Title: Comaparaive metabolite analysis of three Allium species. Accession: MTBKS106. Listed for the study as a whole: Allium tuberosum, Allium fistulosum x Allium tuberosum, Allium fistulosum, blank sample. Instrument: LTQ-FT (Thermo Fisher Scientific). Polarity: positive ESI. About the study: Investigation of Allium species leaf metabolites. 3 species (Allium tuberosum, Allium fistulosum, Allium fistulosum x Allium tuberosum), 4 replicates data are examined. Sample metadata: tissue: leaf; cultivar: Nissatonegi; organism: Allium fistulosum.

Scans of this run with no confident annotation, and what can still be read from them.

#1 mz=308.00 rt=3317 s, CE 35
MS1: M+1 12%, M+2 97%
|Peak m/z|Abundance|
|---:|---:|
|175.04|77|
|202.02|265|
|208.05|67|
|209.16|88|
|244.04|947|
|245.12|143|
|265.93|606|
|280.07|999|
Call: Reads as inorganic or metal-containing ion. A better scan would help confirm this.

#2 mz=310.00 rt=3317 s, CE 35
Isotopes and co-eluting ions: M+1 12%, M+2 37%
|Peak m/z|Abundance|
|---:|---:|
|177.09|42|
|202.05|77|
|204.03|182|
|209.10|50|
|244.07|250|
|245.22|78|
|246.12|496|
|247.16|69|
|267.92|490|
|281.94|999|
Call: Reads as inorganic or metal-containing ion. A better scan would help confirm this.

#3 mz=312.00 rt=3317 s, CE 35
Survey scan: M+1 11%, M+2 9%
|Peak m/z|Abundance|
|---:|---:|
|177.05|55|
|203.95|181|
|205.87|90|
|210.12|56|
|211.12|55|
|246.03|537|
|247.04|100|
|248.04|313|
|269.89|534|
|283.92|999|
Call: Reads as inorganic or metal-containing ion. A better scan would help confirm this.

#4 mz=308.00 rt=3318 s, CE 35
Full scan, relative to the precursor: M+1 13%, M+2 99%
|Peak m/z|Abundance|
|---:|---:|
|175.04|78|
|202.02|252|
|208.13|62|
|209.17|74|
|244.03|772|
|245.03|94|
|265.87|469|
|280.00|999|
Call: Reads as inorganic or metal-containing ion. A better scan would help confirm this.

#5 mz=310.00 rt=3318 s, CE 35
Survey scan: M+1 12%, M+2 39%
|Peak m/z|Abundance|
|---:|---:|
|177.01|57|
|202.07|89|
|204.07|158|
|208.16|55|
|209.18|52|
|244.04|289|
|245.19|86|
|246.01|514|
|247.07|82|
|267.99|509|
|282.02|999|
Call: Reads as inorganic or metal-containing ion. A better scan would help confirm this.

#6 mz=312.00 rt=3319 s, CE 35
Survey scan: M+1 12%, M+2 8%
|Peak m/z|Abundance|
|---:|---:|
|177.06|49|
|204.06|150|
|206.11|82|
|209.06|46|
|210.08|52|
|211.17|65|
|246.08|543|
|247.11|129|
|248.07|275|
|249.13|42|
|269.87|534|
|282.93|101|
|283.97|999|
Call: Reads as inorganic or metal-containing ion. A better scan would help confirm this.

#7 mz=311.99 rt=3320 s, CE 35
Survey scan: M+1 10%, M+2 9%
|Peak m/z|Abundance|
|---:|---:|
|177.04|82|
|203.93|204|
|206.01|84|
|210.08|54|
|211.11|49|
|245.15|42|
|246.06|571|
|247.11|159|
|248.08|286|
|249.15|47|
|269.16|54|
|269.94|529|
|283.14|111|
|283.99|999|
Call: Reads as inorganic or metal-containing ion. A better scan would help confirm this.

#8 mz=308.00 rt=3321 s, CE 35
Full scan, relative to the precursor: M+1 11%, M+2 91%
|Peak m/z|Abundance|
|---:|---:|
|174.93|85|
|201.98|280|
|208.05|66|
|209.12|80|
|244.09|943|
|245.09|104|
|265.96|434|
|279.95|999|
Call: Reads as inorganic or metal-containing ion.

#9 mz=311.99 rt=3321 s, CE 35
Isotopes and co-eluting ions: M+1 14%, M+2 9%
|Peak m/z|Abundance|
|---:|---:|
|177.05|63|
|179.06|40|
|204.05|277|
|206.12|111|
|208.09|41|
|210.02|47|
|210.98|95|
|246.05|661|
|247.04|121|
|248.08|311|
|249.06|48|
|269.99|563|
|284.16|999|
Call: Reads as inorganic or metal-containing ion. A better scan would help confirm this.

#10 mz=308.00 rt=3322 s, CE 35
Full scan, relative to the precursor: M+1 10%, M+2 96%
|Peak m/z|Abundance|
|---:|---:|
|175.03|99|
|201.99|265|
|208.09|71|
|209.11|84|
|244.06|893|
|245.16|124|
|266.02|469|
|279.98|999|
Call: Reads as inorganic or metal-containing ion. A better scan would help confirm this.

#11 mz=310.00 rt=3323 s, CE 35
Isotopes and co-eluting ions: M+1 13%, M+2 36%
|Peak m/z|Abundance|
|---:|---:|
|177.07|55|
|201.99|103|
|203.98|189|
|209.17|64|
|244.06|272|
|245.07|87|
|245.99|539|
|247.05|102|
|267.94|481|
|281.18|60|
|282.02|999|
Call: Reads as inorganic or metal-containing ion. A better scan would help confirm this.

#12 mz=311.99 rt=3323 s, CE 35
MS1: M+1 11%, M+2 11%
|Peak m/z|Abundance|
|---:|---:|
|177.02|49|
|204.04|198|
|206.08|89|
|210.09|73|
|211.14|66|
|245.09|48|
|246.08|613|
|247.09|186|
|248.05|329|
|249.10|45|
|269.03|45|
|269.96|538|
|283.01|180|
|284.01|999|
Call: Reads as inorganic or metal-containing ion. A better scan would help confirm this.

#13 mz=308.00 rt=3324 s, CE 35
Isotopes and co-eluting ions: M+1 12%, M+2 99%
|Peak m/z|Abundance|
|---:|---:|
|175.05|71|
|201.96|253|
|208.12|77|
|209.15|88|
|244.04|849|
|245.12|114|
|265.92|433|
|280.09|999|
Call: Reads as inorganic or metal-containing ion. A better scan would help confirm this.

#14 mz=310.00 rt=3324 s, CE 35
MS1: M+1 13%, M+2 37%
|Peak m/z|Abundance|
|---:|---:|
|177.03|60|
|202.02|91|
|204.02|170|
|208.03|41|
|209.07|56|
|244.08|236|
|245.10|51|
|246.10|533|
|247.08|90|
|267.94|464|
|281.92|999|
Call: Reads as inorganic or metal-containing ion. A better scan would help confirm this.

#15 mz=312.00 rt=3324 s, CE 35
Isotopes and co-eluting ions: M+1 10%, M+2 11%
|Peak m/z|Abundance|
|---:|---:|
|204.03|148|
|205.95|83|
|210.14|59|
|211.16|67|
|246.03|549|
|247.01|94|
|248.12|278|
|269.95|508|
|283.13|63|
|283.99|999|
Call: Reads as inorganic or metal-containing ion. A better scan would help confirm this.
